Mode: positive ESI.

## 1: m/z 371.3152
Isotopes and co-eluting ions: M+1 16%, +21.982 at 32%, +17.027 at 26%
Tall [> 40 %]: 101.0600 [C5H9O2+] 111.0442 [C6H7O2+] 129.0545 [C6H9O3+] 147.0650 [C6H11O4+]. Medium [10–40 %]: 57.0707 [C4H9+] 71.0861 [C5H11+] 97.0381 105.0338 [C7H5O+] 109.1014 [C8H13+] 110.1048.
Tentatively Di(2-ethylhexyl) adipate, CCCCC(CC)COC(=O)CCCCC(=O)OCC(CC)CCCC (C22H42O4, [M+H]+). Class: Fatty Acyls. Estimated probability 0.69. Elutes at 1306 s. CE 30.
Ranked candidates for C22H42O4 [M+H]+: Di(2-ethylhexyl) adipate, CCCCC(CC)COC(=O)CCCCC(=O)OCC(CC)CCCC, p=69%; not listed, p=31%

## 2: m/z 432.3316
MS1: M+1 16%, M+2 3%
Tall [> 40 %]: 98.9845 159.0651 [C7H11O4+] 355.2843 [C21H39O4+ (C2H7NO2 lost)]. Medium [10–40 %]: 57.0705 [C4H9+] 88.1126 97.0376. Short [≤ 10 %]: 81.0708 [C6H9+] 89.0603 104.9920 229.1741.
Best ion formula, uncertain: C23H46NO6+. Elutes at 1306 s. CE 30.

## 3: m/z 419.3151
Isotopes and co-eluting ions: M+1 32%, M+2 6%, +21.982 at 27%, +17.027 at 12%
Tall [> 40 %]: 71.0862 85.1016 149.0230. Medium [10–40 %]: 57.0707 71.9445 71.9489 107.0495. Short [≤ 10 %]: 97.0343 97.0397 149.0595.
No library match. No confident formula. By mass alone: 107.0495 C7H7O+, 97.0397 C4H5N2O+, 85.1016 C6H13+, 71.0862 C5H11+. Elutes at 1311 s. CE 30.

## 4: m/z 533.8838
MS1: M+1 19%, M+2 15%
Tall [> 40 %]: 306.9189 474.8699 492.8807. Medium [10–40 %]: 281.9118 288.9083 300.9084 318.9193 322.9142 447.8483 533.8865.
Likely inorganic or metal-containing ion. Estimated probability 0.80. Elutes at 1312 s. CE 30.

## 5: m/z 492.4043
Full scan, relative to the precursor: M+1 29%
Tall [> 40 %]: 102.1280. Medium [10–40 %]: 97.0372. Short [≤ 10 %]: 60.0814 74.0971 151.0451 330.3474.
Best ion formula, uncertain: C30H54NO4+. A better scan would help confirm this. Estimated probability 0.78. Elutes at 1312 s. CE 30.

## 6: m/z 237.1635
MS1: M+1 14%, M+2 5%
Tall [> 40 %]: 131.0854 [C10H11+]. Medium [10–40 %]: 152.9689 193.0000 237.1634 [precursor]. Short [≤ 10 %]: 71.9417 91.0546 [C7H7+] 107.0859 [C8H11+] 134.9583 174.9900 222.1393.
Best ion formula, uncertain: C18H21+. Estimated probability 0.70. Elutes at 1317 s. CE 30.
Ranked candidates for C18H22O [M+H-H2O]+: 1,1-bis(3,5-dimethylphenyl)ethanol, Cc1cc(C)cc(C(C)(O)c2cc(C)cc(C)c2)c1, p=21%; 1,1-bis(2,5-dimethylphenyl)ethanol, Cc1ccc(C)c(C(C)(O)c2cc(C)ccc2C)c1, p=4%; 1,1-bis(2,6-dimethylphenyl)ethanol, Cc1cccc(C)c1C(C)(O)c1c(C)cccc1C, p=4%; not listed, p=71%

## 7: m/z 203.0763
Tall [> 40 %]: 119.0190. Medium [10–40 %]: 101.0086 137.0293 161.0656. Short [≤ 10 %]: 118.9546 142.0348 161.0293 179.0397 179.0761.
Reads as magnesium adduct ion (MgC7H15O5+). Estimated probability 0.66. The spectrum may be mixed. Elutes at 1320 s. CE 30.

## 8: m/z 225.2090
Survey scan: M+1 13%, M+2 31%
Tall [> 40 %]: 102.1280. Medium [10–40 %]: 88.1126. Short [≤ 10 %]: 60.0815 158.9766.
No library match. No confident formula. By mass alone: 102.1280 C6H16N+, 88.1126 C5H14N+. Elutes at 1322 s. CE 30.

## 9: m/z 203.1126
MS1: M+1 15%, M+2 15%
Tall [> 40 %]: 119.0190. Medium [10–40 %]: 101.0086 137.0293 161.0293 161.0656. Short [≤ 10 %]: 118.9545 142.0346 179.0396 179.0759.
Reads as magnesium adduct ion (MgC8H19O4+). Estimated probability 0.80. Elutes at 1322 s. CE 30.

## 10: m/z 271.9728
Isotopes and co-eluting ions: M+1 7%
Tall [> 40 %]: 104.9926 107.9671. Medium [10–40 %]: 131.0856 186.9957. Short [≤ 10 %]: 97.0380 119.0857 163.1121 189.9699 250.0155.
Reads as salt cluster ion (C4H6NO7Na4+). Estimated probability 0.97. Elutes at 1330 s. CE 30.

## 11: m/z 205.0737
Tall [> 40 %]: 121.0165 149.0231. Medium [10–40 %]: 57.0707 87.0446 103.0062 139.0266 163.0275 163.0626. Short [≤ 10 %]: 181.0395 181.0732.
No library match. No confident formula. By mass alone: 87.0446 C4H7O2+. The spectrum may be mixed. Elutes at 1358 s. CE 30.

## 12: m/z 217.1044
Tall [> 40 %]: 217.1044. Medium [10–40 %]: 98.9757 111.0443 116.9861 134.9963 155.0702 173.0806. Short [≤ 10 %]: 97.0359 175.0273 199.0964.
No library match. No confident formula. The spectrum may be mixed. Elutes at 1367 s. CE 30.

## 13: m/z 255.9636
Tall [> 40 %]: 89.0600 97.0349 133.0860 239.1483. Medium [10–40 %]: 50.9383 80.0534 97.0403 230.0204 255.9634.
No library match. No confident formula. Elutes at 1409 s. CE 30.

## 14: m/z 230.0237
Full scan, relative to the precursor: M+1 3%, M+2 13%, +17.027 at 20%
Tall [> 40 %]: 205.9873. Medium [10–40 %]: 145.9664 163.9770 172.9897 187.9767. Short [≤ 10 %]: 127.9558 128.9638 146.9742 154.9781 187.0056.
Likely inorganic or metal-containing ion. Estimated probability 0.80. Elutes at 1414 s. CE 30.

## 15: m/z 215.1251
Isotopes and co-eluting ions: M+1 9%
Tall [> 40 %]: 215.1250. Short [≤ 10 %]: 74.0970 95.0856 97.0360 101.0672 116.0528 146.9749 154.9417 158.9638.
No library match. No confident formula. Elutes at 1415 s. CE 30.

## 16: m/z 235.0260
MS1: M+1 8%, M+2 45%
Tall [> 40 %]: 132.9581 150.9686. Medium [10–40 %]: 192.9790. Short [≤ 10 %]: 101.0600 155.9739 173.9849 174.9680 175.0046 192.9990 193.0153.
Likely inorganic or metal-containing ion. Estimated probability 0.80. Elutes at 1440 s. CE 30.

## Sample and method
Sample origin: Mus musculus
Instrument: Thermo Q Exactive Plus Orbitrap
Study design: Mouse N2A cells lacking Piezo1 were transfected with an empty tdTomato vector (mock), TMEM120A or TMEM120B. Lipid profiles were compared to test whether TMEM120A changes cellular lipid content, which could explain its inhibition of PIEZO2 channels.
Run details: method: positive ionization, reversed phase lipidomics; strain: N2A Piezo1 knockout cell line; material: Neuro2A cells; time: 48 hours after transfection; chromatography: Reversed phase; Agilent InfinityLab Poroshell 120 EC-C18 (100 x 3mm,2.7um)
Data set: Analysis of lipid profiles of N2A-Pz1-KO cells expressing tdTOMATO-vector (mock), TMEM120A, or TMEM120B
